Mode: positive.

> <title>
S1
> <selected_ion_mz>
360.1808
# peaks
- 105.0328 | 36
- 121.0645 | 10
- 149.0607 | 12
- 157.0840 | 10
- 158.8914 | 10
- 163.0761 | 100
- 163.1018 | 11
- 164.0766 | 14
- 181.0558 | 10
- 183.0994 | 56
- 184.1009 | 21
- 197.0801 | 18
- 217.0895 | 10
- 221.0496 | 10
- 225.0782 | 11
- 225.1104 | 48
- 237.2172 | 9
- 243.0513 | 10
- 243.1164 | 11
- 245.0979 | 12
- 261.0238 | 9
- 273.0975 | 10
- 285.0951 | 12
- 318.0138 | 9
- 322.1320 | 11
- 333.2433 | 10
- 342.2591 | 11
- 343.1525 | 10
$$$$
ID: Best ion formula, uncertain: C20H26NO5+. Observed at 81 s.

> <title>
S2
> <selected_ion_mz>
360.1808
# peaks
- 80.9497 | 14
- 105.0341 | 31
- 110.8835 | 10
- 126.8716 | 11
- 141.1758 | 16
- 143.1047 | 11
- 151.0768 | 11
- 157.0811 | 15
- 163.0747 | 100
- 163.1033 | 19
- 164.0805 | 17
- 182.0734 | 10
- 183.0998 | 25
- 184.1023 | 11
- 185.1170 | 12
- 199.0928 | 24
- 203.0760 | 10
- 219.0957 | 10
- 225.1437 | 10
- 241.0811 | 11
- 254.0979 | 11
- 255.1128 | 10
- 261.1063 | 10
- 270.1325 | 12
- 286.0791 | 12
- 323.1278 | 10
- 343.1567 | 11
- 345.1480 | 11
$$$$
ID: Likely formula C20H25NO5 ([M+H]+, ion C20H26NO5+). Much of the strong signal is not assigned to this ion. Observed at 68 s.

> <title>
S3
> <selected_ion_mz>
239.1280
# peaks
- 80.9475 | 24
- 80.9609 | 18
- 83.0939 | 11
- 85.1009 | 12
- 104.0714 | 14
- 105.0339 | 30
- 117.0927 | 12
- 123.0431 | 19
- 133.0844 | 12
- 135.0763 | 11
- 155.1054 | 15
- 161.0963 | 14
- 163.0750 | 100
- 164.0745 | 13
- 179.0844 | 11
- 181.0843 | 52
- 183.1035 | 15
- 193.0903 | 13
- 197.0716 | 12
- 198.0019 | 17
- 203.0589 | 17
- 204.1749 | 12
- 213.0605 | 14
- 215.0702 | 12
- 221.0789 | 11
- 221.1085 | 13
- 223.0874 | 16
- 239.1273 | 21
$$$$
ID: Likely formula C13H18O4 ([M+H]+, ion C13H19O4+). Much of the strong signal is not assigned to this ion. Observed at 65 s.

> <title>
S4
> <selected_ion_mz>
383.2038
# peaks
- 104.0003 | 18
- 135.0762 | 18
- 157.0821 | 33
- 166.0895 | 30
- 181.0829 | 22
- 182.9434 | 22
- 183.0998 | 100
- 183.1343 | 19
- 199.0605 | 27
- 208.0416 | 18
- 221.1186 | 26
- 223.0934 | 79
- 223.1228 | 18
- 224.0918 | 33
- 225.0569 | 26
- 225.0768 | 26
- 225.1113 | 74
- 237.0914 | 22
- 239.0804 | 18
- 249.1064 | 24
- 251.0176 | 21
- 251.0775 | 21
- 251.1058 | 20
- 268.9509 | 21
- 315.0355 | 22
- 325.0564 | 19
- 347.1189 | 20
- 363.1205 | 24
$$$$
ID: Unassigned. Observed at 76 s.

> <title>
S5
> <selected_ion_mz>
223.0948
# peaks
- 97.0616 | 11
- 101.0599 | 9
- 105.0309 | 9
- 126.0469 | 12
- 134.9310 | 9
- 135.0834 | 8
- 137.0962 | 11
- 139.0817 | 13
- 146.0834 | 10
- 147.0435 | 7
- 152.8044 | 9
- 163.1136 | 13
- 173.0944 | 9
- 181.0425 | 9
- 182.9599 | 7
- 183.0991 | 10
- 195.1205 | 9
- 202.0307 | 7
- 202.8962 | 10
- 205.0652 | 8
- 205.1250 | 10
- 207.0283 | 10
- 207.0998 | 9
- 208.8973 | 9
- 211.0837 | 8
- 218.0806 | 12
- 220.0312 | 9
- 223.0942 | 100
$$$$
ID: Best ion formula, uncertain: C10H16NaO4+. This ion alone may not settle the call. Observed at 85 s.

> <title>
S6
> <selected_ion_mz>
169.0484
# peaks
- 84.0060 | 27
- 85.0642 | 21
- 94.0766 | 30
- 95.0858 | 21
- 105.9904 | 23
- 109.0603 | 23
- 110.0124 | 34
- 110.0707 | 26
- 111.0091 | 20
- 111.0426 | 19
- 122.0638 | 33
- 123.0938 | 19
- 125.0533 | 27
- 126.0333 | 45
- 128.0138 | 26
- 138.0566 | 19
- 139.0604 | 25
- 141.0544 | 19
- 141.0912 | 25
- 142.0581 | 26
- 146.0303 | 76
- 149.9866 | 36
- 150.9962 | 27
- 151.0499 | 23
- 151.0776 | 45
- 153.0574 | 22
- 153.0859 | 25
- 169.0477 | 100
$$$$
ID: Best ion formula, uncertain: C6H10NaO4+. The call may need more than this one scan. Much of the strong signal is not assigned to this ion. Observed at 73 s.

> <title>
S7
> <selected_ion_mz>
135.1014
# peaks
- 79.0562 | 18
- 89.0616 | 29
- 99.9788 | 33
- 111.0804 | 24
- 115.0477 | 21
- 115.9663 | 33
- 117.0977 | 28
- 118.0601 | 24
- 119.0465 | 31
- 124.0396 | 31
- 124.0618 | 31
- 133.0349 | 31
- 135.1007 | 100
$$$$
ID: The ion is C6H15O3+. A better scan would help confirm this. Much of the strong signal is not assigned to this ion. Observed at 52 s.

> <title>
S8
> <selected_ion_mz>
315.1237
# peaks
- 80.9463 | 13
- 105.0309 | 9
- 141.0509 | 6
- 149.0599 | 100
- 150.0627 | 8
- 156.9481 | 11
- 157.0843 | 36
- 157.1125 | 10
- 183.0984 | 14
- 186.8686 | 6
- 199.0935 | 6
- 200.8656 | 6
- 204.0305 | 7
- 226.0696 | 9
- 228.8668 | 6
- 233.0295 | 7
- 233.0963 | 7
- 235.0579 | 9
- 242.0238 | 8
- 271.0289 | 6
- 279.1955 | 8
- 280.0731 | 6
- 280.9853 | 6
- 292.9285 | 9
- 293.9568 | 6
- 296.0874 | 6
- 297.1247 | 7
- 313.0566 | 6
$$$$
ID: Likely formula C18H18O5 ([M+H]+, ion C18H19O5+). Observed at 47 s.
Structure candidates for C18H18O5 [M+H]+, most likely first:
Diethylene glycol dibenzoate, O=C(OCCOCCOC(=O)c1ccccc1)c1ccccc1 0.39
not listed 0.61
Fragment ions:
233.0963 = C17H13O+ loss of CH6O4
149.0599 = C9H9O2+

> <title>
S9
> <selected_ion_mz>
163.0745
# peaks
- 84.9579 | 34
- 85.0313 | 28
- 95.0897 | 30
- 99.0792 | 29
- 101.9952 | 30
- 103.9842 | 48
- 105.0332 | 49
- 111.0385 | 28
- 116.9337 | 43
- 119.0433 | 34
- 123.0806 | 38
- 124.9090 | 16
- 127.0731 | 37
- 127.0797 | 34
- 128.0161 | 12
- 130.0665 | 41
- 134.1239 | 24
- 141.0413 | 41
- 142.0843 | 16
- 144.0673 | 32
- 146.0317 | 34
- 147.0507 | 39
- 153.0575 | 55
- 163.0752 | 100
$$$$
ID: Best ion formula, uncertain: C10H11O2+. A better scan would help confirm this. Much of the strong signal is not assigned to this ion. Observed at 57 s.

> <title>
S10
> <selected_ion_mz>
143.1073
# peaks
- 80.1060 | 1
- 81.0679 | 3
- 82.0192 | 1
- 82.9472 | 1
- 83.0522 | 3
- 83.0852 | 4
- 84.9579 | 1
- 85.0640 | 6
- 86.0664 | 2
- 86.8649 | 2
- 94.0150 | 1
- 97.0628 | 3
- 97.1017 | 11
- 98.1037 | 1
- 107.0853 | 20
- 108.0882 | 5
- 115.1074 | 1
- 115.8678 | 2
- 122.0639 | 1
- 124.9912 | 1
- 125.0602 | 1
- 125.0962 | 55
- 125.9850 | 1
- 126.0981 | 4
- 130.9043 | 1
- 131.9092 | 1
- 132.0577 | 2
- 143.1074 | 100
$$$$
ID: Likely formula C8H14O2 ([M+H]+, ion C8H15O2+). A better scan would help confirm this. Observed at 79 s.
Structure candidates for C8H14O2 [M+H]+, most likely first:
gamma-Octanolactone, CCCCC1CCC(=O)O1 0.09
3,6-Octanedione, CCC(=O)CCC(=O)CC 0.04
6-methylheptane-2,5-dione, CC(=O)CCC(=O)C(C)C 0.03
3-methylheptane-2,6-dione, CC(=O)CCC(C)C(C)=O 0.03
2,5-Octanedione, CCCC(=O)CCC(C)=O 0.03
not listed 0.78
Fragment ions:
143.1074 = precursor
125.0962 = C8H13O+ loss of H2O
107.0853 = C8H11+ loss of 2 H2O
97.1017 = C7H13+ loss of CH2O2
85.0640 = C5H9O+ loss of C3H6O
83.0852 = C6H11+ loss of C2H4O2

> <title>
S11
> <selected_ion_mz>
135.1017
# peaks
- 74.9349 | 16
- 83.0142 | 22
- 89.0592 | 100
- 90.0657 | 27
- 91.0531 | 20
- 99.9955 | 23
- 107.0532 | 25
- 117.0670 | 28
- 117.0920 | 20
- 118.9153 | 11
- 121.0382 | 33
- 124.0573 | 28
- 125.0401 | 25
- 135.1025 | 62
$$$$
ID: Likely formula C6H14O3 ([M+H]+, ion C6H15O3+). Much of the strong signal is not assigned to this ion. Observed at 53 s.

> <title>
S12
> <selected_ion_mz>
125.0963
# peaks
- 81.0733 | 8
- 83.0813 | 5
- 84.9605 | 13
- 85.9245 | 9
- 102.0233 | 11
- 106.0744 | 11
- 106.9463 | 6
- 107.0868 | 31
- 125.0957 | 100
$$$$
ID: The ion is C8H13O+. Observed at 86 s.

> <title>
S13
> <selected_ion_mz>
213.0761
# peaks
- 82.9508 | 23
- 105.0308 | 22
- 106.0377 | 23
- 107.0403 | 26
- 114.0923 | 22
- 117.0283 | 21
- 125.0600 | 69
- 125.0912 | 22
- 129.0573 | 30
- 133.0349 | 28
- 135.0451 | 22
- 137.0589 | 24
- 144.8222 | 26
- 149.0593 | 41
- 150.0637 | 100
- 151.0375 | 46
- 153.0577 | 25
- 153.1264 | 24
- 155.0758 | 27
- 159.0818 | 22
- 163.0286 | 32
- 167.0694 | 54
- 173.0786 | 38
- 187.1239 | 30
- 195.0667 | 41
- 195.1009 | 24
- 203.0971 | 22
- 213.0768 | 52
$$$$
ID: Likely formula C10H12O5 ([M+H]+, ion C10H13O5+). Much of the strong signal is not assigned to this ion. Observed at 82 s.

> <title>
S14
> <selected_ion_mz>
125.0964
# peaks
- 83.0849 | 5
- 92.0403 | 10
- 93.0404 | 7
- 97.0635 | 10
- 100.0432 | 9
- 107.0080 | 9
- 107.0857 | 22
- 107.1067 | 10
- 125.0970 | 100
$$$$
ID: The ion is C8H13O+. Observed at 87 s.

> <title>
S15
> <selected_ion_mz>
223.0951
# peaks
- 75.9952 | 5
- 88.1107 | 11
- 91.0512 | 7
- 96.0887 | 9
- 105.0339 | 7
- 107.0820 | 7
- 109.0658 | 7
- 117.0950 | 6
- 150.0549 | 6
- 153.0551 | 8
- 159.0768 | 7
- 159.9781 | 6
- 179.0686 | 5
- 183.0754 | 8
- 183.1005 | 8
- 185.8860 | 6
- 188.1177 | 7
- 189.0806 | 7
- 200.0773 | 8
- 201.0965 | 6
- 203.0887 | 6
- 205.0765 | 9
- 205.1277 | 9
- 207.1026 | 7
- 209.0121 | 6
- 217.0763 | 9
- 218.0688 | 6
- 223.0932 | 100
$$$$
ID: Best ion formula, uncertain: C10H16NaO4+. This ion alone may not settle the call. Observed at 83 s.

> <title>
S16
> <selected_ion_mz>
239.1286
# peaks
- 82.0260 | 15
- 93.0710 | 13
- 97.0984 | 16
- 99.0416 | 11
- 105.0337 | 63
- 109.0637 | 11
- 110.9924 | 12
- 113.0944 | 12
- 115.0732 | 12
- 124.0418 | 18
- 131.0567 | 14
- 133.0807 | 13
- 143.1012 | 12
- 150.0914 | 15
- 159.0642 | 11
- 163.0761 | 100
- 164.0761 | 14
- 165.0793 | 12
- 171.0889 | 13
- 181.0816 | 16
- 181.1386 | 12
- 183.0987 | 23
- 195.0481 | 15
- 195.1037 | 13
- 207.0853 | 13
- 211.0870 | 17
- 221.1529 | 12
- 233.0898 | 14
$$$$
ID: Likely formula C13H18O4 ([M+H]+, ion C13H19O4+). Much of the strong signal is not assigned to this ion. Observed at 66 s.

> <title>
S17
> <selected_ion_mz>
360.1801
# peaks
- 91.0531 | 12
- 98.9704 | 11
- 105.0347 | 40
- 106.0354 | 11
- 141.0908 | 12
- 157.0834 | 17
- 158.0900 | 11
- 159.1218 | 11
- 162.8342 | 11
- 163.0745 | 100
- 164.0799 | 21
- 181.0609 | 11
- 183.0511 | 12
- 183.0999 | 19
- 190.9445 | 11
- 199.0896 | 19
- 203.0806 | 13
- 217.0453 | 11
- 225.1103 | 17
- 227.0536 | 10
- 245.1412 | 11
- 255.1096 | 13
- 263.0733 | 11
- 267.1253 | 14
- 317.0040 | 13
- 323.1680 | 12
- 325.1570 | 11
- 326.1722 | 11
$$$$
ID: Best ion formula, uncertain: C20H26NO5+. A better scan would help confirm this. Observed at 73 s.

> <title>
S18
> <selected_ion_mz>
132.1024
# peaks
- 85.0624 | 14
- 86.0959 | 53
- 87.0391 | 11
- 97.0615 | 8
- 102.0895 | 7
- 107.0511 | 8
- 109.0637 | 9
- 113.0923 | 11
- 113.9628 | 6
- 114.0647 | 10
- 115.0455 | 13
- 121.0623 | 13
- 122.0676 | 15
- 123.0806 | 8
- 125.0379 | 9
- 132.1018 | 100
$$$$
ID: Likely formula C6H13NO2 ([M+H]+, ion C6H14NO2+). Observed at 57 s.

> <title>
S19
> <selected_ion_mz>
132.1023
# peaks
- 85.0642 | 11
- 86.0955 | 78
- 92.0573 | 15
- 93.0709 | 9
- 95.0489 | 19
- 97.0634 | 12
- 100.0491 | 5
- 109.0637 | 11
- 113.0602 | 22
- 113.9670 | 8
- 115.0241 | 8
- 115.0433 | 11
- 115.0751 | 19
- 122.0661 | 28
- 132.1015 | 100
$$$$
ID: The ion is C6H14NO2+. A better scan would help confirm this. Observed at 62 s.

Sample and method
Organism: Homo sapiens
Instrument: maXis
Study design: Skin and surface swab metabolomics of surfers sampled, covering body sites and the surfboard. The design compares body site and surfboard across volunteers.
Preparation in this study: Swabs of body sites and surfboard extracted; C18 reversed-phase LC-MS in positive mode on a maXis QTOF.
Sample metadata: method: C18 reversed phase, positive mode, maXis; material: surfboard surface swab
Dataset: Surferbiome Ireland
Accession: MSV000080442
